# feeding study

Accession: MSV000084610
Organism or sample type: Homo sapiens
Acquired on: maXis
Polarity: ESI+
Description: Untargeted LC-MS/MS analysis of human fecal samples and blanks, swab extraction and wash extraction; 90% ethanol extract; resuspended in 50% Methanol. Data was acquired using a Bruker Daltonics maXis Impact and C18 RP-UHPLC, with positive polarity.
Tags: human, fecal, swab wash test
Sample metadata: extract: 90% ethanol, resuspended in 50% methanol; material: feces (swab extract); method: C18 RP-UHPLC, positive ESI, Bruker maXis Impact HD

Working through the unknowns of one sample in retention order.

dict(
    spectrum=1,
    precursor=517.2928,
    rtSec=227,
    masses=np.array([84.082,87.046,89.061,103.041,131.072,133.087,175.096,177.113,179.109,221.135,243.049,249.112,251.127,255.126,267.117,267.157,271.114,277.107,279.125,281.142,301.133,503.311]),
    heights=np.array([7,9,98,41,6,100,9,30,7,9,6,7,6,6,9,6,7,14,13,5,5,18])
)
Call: Fragments with one fitting formula: 89.061 C4H9O2+, 84.082 C5H10N+.

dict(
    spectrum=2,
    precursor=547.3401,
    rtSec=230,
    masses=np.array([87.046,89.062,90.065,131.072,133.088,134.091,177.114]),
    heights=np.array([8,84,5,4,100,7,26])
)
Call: Fragments with one fitting formula: 89.062 C4H9O2+, 87.046 C4H7O2+.

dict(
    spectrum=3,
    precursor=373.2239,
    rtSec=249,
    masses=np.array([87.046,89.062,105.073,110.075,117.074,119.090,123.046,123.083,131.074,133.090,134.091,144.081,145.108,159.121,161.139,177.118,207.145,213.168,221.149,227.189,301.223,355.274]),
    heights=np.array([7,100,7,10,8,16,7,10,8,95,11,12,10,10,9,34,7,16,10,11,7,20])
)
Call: Fragments with one fitting formula: 161.139 C6H17N4O+, 87.046 C4H7O2+.
